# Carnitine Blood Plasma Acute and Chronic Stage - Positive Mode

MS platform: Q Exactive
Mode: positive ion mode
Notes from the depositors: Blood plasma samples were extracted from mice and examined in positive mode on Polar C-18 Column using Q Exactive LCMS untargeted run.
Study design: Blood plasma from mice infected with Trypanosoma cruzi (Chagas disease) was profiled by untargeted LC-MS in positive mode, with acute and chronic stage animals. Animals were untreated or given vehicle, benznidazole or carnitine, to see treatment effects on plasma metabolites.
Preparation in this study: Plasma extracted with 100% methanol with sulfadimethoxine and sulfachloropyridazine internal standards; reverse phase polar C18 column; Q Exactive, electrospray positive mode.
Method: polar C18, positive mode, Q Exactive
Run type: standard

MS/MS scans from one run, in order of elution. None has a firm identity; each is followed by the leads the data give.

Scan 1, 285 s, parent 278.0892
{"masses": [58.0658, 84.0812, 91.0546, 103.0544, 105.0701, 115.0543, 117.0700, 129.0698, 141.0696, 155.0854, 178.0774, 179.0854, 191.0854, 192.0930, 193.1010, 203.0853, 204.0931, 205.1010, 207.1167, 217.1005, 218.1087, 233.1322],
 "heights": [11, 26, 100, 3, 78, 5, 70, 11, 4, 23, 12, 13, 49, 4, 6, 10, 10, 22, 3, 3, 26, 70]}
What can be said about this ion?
Small ions: 155.0854 C12H11+, 129.0698 C10H9+, 117.0700 C9H9+, 115.0543 C9H7+, 105.0701 C8H9+, 91.0546 C7H7+, 84.0812 C5H10N+, 58.0658 C3H8N+.

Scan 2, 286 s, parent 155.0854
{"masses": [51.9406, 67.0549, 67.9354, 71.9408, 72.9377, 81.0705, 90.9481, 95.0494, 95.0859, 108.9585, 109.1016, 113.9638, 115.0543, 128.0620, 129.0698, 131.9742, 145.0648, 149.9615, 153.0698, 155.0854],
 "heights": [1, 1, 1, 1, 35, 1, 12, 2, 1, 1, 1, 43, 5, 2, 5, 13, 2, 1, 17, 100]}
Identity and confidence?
Ion formula probably C12H11+. Possibly formed in the source.

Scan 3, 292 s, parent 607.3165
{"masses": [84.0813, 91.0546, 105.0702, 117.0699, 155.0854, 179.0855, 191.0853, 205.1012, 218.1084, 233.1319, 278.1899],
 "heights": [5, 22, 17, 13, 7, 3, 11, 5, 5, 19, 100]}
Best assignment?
Small ions: 155.0854 C12H11+, 117.0699 C9H9+, 105.0702 C8H9+, 91.0546 C7H7+, 84.0813 C5H10N+.

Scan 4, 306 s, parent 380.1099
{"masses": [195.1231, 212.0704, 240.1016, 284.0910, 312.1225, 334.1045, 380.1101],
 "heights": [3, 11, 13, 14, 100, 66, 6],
 "assignment": ["", "C13H10NO2+ (loss of C6H9NaO4)", "C15H14NO2+ (loss of C4H5NaO4)", "C14H15NNaO4+ (loss of C5H4O2)", "", "C18H17NNaO4+ (loss of CH2O2)", "C19H19NNaO6+ (precursor)"]}
Which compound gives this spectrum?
Ion formula probably C19H19NNaO6+. Another ion of the same compound would help confirm this.

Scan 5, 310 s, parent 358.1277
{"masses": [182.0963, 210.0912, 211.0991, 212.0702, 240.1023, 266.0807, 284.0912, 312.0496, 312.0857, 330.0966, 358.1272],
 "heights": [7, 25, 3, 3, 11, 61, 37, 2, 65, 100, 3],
 "assignment": ["C13H12N+ (loss of C6H8O6)", "C14H12NO+ (loss of C5H8O5)", "", "", "C15H14NO2+ (loss of C4H6O4)", "C16H12NO3+ (loss of C3H8O3)", "C16H14NO4+ (loss of C3H6O2)", "", "", "C17H16NO6+ (loss of C2H4)", "C19H20NO6+ (precursor)"]}
Identity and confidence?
C19H20NO6+; most likely C19H19NO6 as [M+H]+. No structure assigned.
Possible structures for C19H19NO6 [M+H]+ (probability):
  CCOC(=O)c1cn2c(cc1=O)-c1cc3c(cc1CC2)OCC(O)CO3, p=0.10
  something else, p=0.90

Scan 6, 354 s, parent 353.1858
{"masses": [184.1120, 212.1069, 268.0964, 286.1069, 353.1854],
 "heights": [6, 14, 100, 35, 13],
 "assignment": ["C13H14N+ (loss of C8H11NO3)", "C14H14NO+ (loss of C7H11NO2)", "C16H14NO3+ (loss of C5H11N)", "", "C21H25N2O3+ (precursor)"]}
What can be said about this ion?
Likely O=C(c1cc2cc3c4c(c2oc1=O)CCCN4CCC3)N1CCCCC1 (C21H24N2O3, [M+H]+).
Possible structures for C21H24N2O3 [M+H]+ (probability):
  O=C(c1cc2cc3c4c(c2oc1=O)CCCN4CCC3)N1CCCCC1, p=0.74
  something else, p=0.26

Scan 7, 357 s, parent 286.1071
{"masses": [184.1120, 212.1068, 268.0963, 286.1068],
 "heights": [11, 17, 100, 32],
 "assignment": ["C13H14N+ (loss of C3H2O4)", "C14H14NO+ (loss of C2H2O3)", "C16H14NO3+ (loss of H2O)", "C16H16NO4+ (precursor)"]}
Identity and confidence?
Likely Coumarin 343, O=C(O)c1cc2cc3c4c(c2oc1=O)CCCN4CCC3 (C16H15NO4, [M+H]+).
Possible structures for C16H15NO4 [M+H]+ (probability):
  Coumarin 343, O=C(O)c1cc2cc3c4c(c2oc1=O)CCCN4CCC3, p=0.81
  something else, p=0.19

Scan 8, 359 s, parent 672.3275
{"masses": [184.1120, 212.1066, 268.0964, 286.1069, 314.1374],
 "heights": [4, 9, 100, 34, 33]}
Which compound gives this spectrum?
Formula candidates: C36H47N3NaO8+, score 0.13.

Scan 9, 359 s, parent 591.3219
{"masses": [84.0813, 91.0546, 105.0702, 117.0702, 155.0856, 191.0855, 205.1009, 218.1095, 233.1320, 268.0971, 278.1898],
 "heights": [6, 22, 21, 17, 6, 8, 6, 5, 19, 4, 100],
 "assignment": ["C5H10N+", "C7H7+", "C8H9+", "C9H9+", "C12H11+", "C15H11+", "C16H13+", "", "C18H17+", "C16H14NO3+", "C20H24N+"]}
Identity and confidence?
Ion formula probably C38H43N2O4+.

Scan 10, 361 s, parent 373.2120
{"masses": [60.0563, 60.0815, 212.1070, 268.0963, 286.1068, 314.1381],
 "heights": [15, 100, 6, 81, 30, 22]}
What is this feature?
Small ions: 60.0815 C3H10N+. Formula candidates: C21H29N2O4+, score 0.48.

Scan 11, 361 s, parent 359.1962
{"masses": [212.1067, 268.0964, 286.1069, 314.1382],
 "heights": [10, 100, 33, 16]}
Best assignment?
Ion formula probably C20H27N2O4+. Some main peaks are unassigned, so the spectrum may be mixed.

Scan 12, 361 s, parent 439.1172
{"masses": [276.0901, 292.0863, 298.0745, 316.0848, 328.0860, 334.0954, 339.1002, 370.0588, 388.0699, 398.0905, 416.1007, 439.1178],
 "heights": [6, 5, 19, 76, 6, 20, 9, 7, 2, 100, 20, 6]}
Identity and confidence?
Formula candidates: C19H23N2O8S+, score 0.70. If right, neutral C19H22N2O8S, [M+H]+. If C19H23N2O8S+: assigned ions: 398.0905 C17H20NO8S+, 370.0588 C15H16NO8S+, 334.0954 C13H20NO7S+, 328.0860 C14H18NO6S+, 316.0848 C13H18NO6S+, 298.0745 C13H16NO5S+, 292.0863 C11H18NO6S+, 276.0901 C11H18NO5S+.

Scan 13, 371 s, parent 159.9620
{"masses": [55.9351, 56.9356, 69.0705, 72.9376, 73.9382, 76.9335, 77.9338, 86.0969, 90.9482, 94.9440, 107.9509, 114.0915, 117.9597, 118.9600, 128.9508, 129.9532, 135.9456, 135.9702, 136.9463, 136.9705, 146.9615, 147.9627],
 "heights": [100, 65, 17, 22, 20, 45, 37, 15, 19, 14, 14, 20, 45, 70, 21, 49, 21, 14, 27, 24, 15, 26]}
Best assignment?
Likely inorganic or metal-containing ion.

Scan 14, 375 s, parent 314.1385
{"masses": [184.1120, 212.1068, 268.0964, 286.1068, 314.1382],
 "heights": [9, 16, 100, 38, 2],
 "assignment": ["C13H14N+ (loss of C5H6O4)", "C14H14NO+ (loss of C4H6O3)", "C16H14NO3+ (loss of C2H6O)", "C16H16NO4+ (loss of C2H4)", "C18H20NO4+ (precursor)"]}
Best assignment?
Likely Coumarin 314, CCOC(=O)c1cc2cc3c4c(c2oc1=O)CCCN4CCC3 (C18H19NO4, [M+H]+).
Possible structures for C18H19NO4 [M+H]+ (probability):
  Coumarin 314, CCOC(=O)c1cc2cc3c4c(c2oc1=O)CCCN4CCC3, p=0.70
  something else, p=0.30

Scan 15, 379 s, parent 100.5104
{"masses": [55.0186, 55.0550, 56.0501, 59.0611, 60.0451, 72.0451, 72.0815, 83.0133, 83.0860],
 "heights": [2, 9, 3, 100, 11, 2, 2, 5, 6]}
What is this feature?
No confident match or formula.

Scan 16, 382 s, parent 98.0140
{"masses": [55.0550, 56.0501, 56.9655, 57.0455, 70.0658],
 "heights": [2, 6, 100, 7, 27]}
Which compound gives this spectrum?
No annotation.

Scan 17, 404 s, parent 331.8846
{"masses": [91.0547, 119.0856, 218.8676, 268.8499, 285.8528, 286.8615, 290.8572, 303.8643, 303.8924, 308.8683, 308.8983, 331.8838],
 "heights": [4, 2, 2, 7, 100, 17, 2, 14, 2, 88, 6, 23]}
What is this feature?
Likely inorganic or metal-containing ion.

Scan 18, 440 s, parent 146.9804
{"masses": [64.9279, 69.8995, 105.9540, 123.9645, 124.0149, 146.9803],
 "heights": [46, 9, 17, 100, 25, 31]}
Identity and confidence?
Likely inorganic or metal-containing ion.

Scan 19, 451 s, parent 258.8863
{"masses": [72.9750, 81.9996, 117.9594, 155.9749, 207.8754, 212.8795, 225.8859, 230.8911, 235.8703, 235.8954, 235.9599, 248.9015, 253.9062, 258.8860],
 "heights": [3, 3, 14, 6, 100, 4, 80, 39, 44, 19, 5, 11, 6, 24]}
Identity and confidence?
Reads as iron adduct ion (Fe2C4H5NO5+).

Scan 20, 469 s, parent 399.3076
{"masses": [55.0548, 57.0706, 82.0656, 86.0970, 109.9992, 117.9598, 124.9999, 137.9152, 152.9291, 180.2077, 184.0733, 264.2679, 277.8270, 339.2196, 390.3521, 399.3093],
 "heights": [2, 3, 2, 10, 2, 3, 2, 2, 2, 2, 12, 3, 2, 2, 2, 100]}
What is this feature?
Small ions: 86.0970 C5H12N+, 82.0656 C5H8N+, 57.0706 C4H9+, 55.0548 C4H7+.

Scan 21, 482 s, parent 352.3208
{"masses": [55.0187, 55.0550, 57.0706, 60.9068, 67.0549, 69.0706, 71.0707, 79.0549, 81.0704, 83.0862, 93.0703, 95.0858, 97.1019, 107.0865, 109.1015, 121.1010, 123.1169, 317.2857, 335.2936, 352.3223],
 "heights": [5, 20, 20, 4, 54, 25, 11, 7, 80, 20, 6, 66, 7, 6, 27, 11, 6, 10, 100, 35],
 "assignment": ["C3H3O+", "C4H7+", "C4H9+", "", "C5H7+", "C5H9+", "", "C6H7+", "C6H9+", "C6H11+", "C7H9+", "C7H11+", "C7H13+", "C8H11+", "C8H13+", "C9H13+", "C9H15+", "C22H37O+ (loss of H2O + NH3)", "", "C22H42NO2+ (precursor)"]}
Annotation?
Ion formula C22H42NO2+; adduct and structure open.

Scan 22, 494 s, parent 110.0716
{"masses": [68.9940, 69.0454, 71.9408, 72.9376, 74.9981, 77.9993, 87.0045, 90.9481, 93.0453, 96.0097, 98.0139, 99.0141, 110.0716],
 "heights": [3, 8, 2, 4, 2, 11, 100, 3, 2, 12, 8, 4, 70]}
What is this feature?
C5H8N3+; most likely C5H7N3 as [M+H]+. No structure assigned. Some main peaks are unassigned, so the spectrum may be mixed.
